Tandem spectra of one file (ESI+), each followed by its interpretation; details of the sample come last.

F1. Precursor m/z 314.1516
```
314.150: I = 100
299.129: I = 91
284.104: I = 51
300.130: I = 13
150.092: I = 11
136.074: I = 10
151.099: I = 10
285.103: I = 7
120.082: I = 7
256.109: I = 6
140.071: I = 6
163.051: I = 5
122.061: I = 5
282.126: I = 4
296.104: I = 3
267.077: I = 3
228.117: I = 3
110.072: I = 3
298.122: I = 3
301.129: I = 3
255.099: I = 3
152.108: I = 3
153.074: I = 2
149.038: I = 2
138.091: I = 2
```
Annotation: Low-mass fragments fit 120.082 C8H10N+. Candidate ion formulas, none certain: C17H20N3O3+ (score 0.40, explains 75%). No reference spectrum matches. RT 2.8 min.

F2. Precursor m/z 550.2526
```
136.076: I = 100 <C8H10NO+>
255.067: I = 51
223.108: I = 42 <C11H15N2O3+>
225.126: I = 32
429.215: I = 16
256.071: I = 15
137.081: I = 14
197.131: I = 14 <C10H17N2O2+>
177.059: I = 12
205.099: I = 11 <C11H13N2O2+>
188.070: I = 11
187.144: I = 10 <C9H19N2O2+>
181.049: I = 10 <C9H9O4+>
86.098: I = 10 <C5H12N+>
239.105: I = 9
70.065: I = 9 <C4H8N+>
312.158: I = 9
110.069: I = 8
143.082: I = 8 <C6H11N2O2+>
181.102: I = 7 <C14H13+>
116.074: I = 7
294.156: I = 7
87.056: I = 6 <C3H7N2O+>
168.104: I = 6 <C9H14NO2+>
156.082: I = 6 <C11H10N+>
145.028: I = 6 <C9H5O2+>
173.100: I = 6
129.066: I = 6 <C5H9N2O2+>
447.224: I = 5 <C22H31N4O6+>
237.087: I = 5
187.105: I = 5
448.236: I = 5
263.102: I = 5
129.102: I = 5
178.087: I = 5 <C10H12NO2+>
161.094: I = 5 <C6H13N2O3+>
```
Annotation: Ion C25H36N5O9+, likely [M+H]+ of C25H35N5O9; structure open. (p = 0.77). RT 3.0 min.

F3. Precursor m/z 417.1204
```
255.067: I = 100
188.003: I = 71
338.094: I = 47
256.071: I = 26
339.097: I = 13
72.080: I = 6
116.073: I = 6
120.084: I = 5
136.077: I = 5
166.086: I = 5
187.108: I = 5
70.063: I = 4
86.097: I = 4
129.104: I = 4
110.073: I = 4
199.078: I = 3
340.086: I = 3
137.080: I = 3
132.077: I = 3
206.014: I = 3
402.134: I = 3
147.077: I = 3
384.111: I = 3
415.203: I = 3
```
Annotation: Tentatively Daidzin, O=c1c(-c2ccc(O)cc2)coc2cc(OC3OC(CO)C(O)C(O)C3O)ccc12 or a related isomer (C21H20O9, [M+H]+). Some main peaks are unassigned, so the spectrum may be mixed. RT 3.0 min.

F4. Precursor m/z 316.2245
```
182.064: I = 100
135.055: I = 48 <C7H7N2O+>
150.092: I = 41 <C9H12NO+>
120.081: I = 34 <C8H10N+>
151.100: I = 26
86.097: I = 24 <C5H12N+>
183.067: I = 15
136.076: I = 13 <C8H10NO+>
188.073: I = 13
132.081: I = 12 <C9H10N+>
157.136: I = 12
283.132: I = 10
159.093: I = 8 <C10H11N2+>
146.063: I = 7
166.032: I = 7
167.030: I = 7
132.103: I = 6 <C6H14NO2+>
110.071: I = 6 <C5H8N3+>
184.062: I = 6
168.102: I = 6 <C9H14NO2+>
137.079: I = 5
209.103: I = 4
282.124: I = 4
144.080: I = 4 <C10H10N+>
130.068: I = 4
142.065: I = 4
177.054: I = 3
121.081: I = 3
268.110: I = 3
284.136: I = 3
152.106: I = 3
185.126: I = 3
203.140: I = 3
```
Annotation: Ion C15H30N3O4+, likely [M+H]+ of C15H29N3O4; structure open. A better scan would help confirm this. (p = 0.84). RT 3.1 min.
Ranked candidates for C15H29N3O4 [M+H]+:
Ala-Leu-Leu, CC(C)CC(NC(=O)C(CC(C)C)NC(=O)C(C)N)C(=O)O, p=10%
Ala-Leu-Ile, CCC(C)C(NC(=O)C(CC(C)C)NC(=O)C(C)N)C(=O)O, p=4%
Ala-Ile-Ile, CCC(C)C(NC(=O)C(NC(=O)C(C)N)C(C)CC)C(=O)O, p=3%
Ala-Ile-Leu, CCC(C)C(NC(=O)C(C)N)C(=O)NC(CC(C)C)C(=O)O, p=3%
none of these, p=80%

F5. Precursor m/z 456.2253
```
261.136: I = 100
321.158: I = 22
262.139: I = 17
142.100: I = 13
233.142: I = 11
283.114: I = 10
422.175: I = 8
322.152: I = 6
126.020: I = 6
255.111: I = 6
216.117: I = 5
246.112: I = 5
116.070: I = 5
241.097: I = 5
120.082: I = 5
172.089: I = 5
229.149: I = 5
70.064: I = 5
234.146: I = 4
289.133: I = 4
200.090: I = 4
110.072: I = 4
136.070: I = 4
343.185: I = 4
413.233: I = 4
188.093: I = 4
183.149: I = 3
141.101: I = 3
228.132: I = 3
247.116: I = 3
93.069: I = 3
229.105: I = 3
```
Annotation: Candidate ion formulas, none certain: C22H34NO9+ (score 0.27, explains 90%). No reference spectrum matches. RT 3.3 min.

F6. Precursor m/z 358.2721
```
86.097: I = 100 <C5H12N+>
199.182: I = 36 <C11H23N2O+>
245.186: I = 17 <C12H25N2O3+>
170.063: I = 7
87.100: I = 6
179.109: I = 6 <C11H15O2+>
107.051: I = 6 <C7H7O+>
151.111: I = 6 <C10H15O+>
159.118: I = 5 <C12H15+>
163.116: I = 4
269.028: I = 4
132.103: I = 4 <C6H14NO2+>
93.071: I = 4
```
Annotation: Ion C18H36N3O4+, likely [M+H]+ of C18H35N3O4; structure open. (p = 0.95). RT 3.5 min.
Ranked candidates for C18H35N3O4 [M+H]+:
Leu-leu-leu, CC(C)CC(N)C(=O)NC(CC(C)C)C(=O)NC(CC(C)C)C(=O)O, p=15%
Ile-Ile-Ile, CCC(C)C(N)C(=O)NC(C(=O)NC(C(=O)O)C(C)CC)C(C)CC, p=4%
none of these, p=81%

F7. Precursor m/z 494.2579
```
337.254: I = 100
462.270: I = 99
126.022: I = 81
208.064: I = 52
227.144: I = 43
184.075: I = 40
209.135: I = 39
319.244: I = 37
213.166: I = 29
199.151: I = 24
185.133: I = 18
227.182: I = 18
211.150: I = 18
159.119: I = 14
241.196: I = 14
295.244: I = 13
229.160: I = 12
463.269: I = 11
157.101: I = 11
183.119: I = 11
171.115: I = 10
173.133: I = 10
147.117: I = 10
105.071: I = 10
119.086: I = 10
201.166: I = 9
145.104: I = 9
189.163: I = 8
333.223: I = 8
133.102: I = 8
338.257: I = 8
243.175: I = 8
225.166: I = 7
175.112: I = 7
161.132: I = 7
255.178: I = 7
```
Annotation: Candidate ion formulas, none certain: C26H40NO6S+ (score 0.73, explains 97%). If right, neutral C26H39NO6S, [M+H]+. Under C26H40NO6S+: fragment formulas: 243.175 C17H23O+, 241.196 C18H25+, 229.160 C16H21O+, 227.144 C16H19O+, 211.150 C16H19+, 208.064 C7H14NO4S+, 189.163 C14H21+, 185.133 C14H17+, 184.075 C12H10NO+, 175.112 C12H15O+, 173.133 C13H17+, 161.132 C12H17+, 159.119 C12H15+, 157.101 C12H13+, 147.117 C11H15+, 133.102 C10H13+, 126.022 C2H8NO3S+, 119.086 C9H11+, 105.071 C8H9+. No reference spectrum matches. RT 4.0 min.

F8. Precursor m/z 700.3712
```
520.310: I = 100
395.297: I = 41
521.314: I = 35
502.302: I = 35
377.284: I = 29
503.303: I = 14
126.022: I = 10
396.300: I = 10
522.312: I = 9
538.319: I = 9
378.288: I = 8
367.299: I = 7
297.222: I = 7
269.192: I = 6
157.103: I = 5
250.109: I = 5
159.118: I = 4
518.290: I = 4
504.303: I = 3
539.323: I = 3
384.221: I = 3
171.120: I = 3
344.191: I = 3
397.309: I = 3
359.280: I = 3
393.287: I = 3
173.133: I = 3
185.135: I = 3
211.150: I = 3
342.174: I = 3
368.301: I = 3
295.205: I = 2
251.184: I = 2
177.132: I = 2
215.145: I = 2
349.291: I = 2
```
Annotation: Precursor loses C6H12O6 to 520.310. Candidate ion formulas, none certain: C38H54NO11+ (score 0.18, explains 96%). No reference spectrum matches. RT 4.8 min.

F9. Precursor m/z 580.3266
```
148.005: I = 100
526.297: I = 62
542.292: I = 19
544.299: I = 17
527.295: I = 16
580.320: I = 14
560.299: I = 13
563.312: I = 12
454.354: I = 12
524.279: I = 11
126.022: I = 9 <C2H8NO3S+>
545.316: I = 8
367.291: I = 8
528.282: I = 7
543.286: I = 6
578.364: I = 6
451.286: I = 6 <C24H44NaO4S+>
562.294: I = 5
```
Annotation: Tentatively CC(CCCC(C)C1CCC2C3C(O)CC4CC(O)CCC4(C)C3CC(O)C12C)C(=O)NCCS(=O)(=O)O or a related isomer (C29H51NO7S, [M+Na]+). Likely class: Steroids and steroid derivatives. This ion alone may not settle the call. (p = 0.51). RT 5.1 min.

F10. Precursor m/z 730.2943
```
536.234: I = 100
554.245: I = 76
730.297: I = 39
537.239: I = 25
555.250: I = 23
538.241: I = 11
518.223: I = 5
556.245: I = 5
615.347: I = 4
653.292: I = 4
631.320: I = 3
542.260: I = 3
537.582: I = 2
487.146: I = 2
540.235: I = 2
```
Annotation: Candidate ion formulas, none certain: C33H48NO17+ (score 0.51, explains 89%). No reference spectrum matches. RT 5.6 min.

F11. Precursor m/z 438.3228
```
438.321: I = 100 <precursor>
144.105: I = 45
215.182: I = 34 <C16H23+>
436.308: I = 31
119.087: I = 28 <C9H11+>
93.070: I = 21 <C7H9+>
135.119: I = 21 <C10H15+>
85.028: I = 20 <C4H5O2+>
203.185: I = 20
```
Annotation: Best ion formula, uncertain: C25H44NO5+. A better scan would help confirm this. (p = 0.69). RT 5.7 min.

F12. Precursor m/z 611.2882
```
611.287: I = 100 <precursor>
311.140: I = 99 <C18H19N2O3+>
313.156: I = 20 <C18H21N2O3+>
312.148: I = 16
174.036: I = 14
420.211: I = 7
319.227: I = 7
299.139: I = 6
537.249: I = 6 <C32H33N4O4+ (loss of C3H6O2)>
402.212: I = 5
408.218: I = 5
478.238: I = 4
335.195: I = 4
226.115: I = 4
```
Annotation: Ion C35H39N4O6+, likely [M+H]+ of C35H38N4O6; structure open. Likely class: Tetrapyrroles and derivatives. A better scan would help confirm this. (p = 0.85). RT 6.5 min.
Ranked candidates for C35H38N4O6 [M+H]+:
C=CC1=C(C)C(C=c2[nH]c(=Cc3[nH]c(C=C4NC(=O)C(C)=C4C=C)c(C)c3CCC(=O)OC)c(CCC(=O)OC)c2C)=NC1=O, p=30%
C=CC1=C(C)C(C=C2NC(=O)C(CCC(=O)OC)=C2C)=NC1=Cc1[nH]c(C=C2NC(=O)C(CCC(=O)OC)=C2C)c(C=C)c1C, p=3%
C=CC1=C(C)C(=O)NC1=Cc1[nH]c(C=c2[nH]c(=CC3=NC(=O)C(C)=C3C=C)c(C)c2CCC(=O)OC)c(CCC(=O)OC)c1C, p=3%
none of these, p=64%

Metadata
Organism: Acinonyx jubatus
Mass spectrometer: maXis
Study design: Fecal metabolomes of captive cheetahs were profiled during a planned diet change, as part of a study of cheetah liver necrosis syndrome.
Treatment: beef-only diet
Extract: 50% methanol
Material: feces
Method: C18 UHPLC, maXis Q-TOF, positive mode
Title: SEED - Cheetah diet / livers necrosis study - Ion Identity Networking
